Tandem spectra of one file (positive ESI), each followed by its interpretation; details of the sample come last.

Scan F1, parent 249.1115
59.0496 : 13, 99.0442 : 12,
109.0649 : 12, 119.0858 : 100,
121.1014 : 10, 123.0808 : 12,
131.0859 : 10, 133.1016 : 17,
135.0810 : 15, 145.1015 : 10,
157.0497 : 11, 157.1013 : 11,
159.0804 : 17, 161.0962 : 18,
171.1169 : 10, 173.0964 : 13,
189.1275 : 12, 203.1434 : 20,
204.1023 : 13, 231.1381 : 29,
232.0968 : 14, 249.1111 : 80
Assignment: Ion formula probably C14H17O4+. This scan alone may not settle the call. Observed at 2.7 min.

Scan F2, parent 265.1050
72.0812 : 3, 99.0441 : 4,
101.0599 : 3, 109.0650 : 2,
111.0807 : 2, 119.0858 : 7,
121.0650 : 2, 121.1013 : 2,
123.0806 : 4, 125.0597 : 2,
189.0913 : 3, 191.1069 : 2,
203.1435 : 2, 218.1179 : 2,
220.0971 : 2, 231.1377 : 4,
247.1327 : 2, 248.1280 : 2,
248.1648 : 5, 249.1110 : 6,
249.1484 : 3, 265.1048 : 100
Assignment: Peaks explained: 123.0806 C8H11O+, 119.0858 C9H11+, 99.0441 C5H7O2+. Ion formula probably C12H18NaO5+. Observed at 2.7 min.

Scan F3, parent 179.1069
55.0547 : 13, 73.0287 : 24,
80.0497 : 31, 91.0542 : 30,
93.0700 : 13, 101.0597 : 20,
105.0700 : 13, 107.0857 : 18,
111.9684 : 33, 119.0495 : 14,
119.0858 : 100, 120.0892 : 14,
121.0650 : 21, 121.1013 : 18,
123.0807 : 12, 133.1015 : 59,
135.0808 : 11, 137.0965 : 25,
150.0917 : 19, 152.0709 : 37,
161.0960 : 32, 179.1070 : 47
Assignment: Ion C11H15O2+, likely [M+H]+ of C11H14O2; structure open. This scan alone may not settle the call. Observed at 2.7 min.

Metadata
Organism: Homo sapiens
Instrument: Q Exactive
Study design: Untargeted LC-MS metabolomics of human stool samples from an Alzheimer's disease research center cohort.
Sample: material: stool
Title: U19 Stanford ADRC Samples
Accession: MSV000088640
